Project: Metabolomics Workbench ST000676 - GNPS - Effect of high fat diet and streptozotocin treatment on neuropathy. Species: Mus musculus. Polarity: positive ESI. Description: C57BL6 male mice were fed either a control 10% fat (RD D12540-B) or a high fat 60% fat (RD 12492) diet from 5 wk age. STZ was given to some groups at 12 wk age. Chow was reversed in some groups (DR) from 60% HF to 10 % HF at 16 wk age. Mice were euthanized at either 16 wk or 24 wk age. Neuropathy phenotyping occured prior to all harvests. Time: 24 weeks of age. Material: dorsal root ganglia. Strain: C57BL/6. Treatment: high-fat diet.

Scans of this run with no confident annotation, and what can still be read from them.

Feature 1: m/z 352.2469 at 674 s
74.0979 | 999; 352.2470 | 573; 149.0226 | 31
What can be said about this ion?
The ion is C20H34NO4+. This scan alone may not settle the call.

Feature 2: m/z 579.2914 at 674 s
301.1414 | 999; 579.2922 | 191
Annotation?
The ion is C32H44NaO8+. This scan alone may not settle the call.

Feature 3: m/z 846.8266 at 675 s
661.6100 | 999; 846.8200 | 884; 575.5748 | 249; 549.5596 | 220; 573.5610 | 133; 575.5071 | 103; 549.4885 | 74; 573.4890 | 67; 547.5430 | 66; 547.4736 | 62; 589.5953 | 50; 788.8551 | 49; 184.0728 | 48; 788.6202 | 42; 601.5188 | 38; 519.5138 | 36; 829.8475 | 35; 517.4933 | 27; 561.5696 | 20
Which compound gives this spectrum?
Tentative composition C55H108NO4+. This ion alone may not settle the call.
Peaks: 846.8200 = C55H108NO4+ precursor; 661.6100 = C43H81O4+; 575.5748 = C39H75O2+; 573.5610 = C39H73O2+; 549.5596 = C37H73O2+; 549.4885 = C35H65O4+; 547.5430 = C37H71O2+

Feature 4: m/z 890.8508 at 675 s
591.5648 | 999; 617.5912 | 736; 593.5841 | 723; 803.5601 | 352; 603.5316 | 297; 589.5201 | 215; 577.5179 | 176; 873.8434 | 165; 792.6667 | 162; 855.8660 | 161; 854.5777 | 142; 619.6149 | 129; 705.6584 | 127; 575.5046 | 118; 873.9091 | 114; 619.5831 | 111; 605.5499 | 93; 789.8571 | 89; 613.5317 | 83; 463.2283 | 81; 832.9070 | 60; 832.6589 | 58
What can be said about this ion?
Tentative composition C57H112NO5+. This scan alone may not settle the call.

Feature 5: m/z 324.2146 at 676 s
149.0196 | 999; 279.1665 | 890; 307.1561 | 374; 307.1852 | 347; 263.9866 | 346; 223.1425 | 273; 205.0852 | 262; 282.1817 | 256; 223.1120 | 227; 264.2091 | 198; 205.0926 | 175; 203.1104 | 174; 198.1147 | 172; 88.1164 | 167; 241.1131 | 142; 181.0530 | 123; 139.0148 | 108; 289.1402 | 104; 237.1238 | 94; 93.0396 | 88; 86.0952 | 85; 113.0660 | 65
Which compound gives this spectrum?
Tentative composition C18H30NO4+. This scan alone may not settle the call.

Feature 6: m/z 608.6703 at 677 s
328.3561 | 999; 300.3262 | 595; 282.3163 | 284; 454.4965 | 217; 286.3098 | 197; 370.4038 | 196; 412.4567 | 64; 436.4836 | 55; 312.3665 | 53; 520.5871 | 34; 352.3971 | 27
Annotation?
Tentative composition C41H86NO+.
Peaks: 454.4965 = C30H64NO+; 370.4038 = C24H52NO+; 328.3561 = C21H46NO+; 300.3262 = C19H42NO+; 286.3098 = C18H40NO+; 282.3163 = C19H40N+

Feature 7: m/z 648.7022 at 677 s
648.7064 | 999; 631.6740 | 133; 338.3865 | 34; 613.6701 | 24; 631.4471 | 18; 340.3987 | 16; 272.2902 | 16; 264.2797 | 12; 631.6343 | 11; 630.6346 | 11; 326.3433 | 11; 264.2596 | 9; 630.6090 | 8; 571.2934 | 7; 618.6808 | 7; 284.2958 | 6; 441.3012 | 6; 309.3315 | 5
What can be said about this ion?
Losses from the precursor: NH3 to 631.6740. Candidate ion formulas, none certain: C44H90NO+ 0.57. Under C44H90NO+: peaks explained: 631.6740 C44H87O+, 326.3433 C21H44NO+, 284.2958 C18H38NO+. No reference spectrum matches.

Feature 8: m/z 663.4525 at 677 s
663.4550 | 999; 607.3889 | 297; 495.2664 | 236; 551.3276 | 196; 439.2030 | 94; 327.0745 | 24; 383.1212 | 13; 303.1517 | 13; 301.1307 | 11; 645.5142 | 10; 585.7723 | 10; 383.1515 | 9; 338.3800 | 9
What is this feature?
[M+H]+ of C42H63O4P; probably Tris(2,4-di-tert-butylphenyl)phosphate, CC(C)(C)c1ccc(OP(=O)(Oc2ccc(C(C)(C)C)cc2C(C)(C)C)Oc2ccc(C(C)(C)C)cc2C(C)(C)C)c(C(C)(C)C)c1 or a near isomer. Class: Organic phosphoric acids and derivatives.
Peaks: 663.4550 = C42H64O4P+ precursor; 607.3889 = C38H56O4P+ loss of C4H8; 551.3276 = C34H48O4P+; 495.2664 = C30H40O4P+; 439.2030 = C26H32O4P+
Possible structures for C42H63O4P [M+H]+ (probability): Tris(2,4-di-tert-butylphenyl)phosphate, CC(C)(C)c1ccc(OP(=O)(Oc2ccc(C(C)(C)C)cc2C(C)(C)C)Oc2ccc(C(C)(C)C)cc2C(C)(C)C)c(C(C)(C)C)c1: 0.39; tris(3,5-ditert-butylphenyl) phosphate, CC(C)(C)c1cc(OP(=O)(Oc2cc(C(C)(C)C)cc(C(C)(C)C)c2)Oc2cc(C(C)(C)C)cc(C(C)(C)C)c2)cc(C(C)(C)C)c1: 0.04; not listed: 0.57

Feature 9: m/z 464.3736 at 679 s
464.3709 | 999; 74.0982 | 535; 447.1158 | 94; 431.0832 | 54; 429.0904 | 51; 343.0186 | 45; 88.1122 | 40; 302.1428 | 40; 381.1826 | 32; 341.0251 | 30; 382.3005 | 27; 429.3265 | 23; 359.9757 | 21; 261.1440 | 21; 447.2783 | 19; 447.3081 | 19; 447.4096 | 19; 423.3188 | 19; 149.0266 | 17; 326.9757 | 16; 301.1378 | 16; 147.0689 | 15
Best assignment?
Tentative composition C28H50NO4+. This scan alone may not settle the call.

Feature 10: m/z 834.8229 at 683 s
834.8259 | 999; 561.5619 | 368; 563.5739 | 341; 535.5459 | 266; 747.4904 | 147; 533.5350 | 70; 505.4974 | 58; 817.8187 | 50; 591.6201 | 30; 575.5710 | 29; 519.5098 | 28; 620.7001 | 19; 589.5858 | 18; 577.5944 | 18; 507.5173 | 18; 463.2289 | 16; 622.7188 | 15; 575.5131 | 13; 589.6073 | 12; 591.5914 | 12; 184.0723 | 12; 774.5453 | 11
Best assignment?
Tentative composition C54H108NO4+.
Peaks: 834.8259 = C54H108NO4+ precursor; 577.5944 = C39H77O2+; 563.5739 = C38H75O2+; 561.5619 = C38H73O2+; 535.5459 = C36H71O2+; 519.5098 = C35H67O2+; 505.4974 = C34H65O2+

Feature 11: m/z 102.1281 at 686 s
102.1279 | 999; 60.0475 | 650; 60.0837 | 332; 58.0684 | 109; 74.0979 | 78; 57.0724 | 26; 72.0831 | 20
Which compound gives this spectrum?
Tentative composition C6H16N+.

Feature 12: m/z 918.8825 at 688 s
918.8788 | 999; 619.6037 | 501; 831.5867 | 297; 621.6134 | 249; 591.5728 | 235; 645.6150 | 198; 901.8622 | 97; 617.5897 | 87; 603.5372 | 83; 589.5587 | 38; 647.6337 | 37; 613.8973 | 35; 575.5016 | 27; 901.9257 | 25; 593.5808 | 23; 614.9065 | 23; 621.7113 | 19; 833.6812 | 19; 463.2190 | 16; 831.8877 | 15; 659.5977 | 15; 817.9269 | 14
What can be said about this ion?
Tentative composition C59H116NO5+.
Peaks: 918.8788 = C59H116NO5+ precursor; 901.8622 = C59H113O5+ loss of NH3; 647.6337 = C43H83O3+; 645.6150 = C43H81O3+; 621.6134 = C41H81O3+; 619.6037 = C41H79O3+; 617.5897 = C41H77O3+; 591.5728 = C39H75O3+

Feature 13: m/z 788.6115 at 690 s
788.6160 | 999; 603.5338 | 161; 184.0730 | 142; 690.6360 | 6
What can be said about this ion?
C44H87NO8P+; most likely C44H86NO8P as [M+H]+. No structure assigned.
Peaks: 788.6160 = C44H87NO8P+ precursor; 603.5338 = C39H71O4+; 184.0730 = C5H15NO4P+

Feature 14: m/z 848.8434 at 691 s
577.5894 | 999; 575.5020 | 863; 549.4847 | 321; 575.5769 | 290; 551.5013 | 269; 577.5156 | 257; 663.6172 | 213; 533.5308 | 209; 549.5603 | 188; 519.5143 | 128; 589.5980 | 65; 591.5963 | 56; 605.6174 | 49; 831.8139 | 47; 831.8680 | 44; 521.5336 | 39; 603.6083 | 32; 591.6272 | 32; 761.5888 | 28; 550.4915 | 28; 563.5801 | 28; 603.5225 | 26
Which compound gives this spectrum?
Tentative composition C55H110NO4+. This ion alone may not settle the call.
Peaks: 831.8139 = C55H107O4+ loss of NH3; 577.5894 = C39H77O2+; 575.5769 = C39H75O2+; 551.5013 = C35H67O4+; 549.5603 = C37H73O2+; 533.5308 = C36H69O2+; 519.5143 = C35H67O2+

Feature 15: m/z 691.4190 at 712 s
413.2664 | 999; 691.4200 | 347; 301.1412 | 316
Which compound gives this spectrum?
Tentative composition C40H60NaO8+. This scan alone may not settle the call.

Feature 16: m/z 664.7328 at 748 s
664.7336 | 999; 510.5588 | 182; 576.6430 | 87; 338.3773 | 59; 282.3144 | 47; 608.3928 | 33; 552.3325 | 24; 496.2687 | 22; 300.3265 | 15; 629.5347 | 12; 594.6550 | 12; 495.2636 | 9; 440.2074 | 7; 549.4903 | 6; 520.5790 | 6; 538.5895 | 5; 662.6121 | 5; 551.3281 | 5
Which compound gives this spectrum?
Tentative composition C45H94NO+.
Peaks: 664.7336 = C45H94NO+ precursor; 594.6550 = C40H84NO+ loss of C5H10; 576.6430 = C40H82N+ loss of C5H12O; 510.5588 = C34H72NO+; 338.3773 = C23H48N+; 300.3265 = C19H42NO+; 282.3144 = C19H40N+
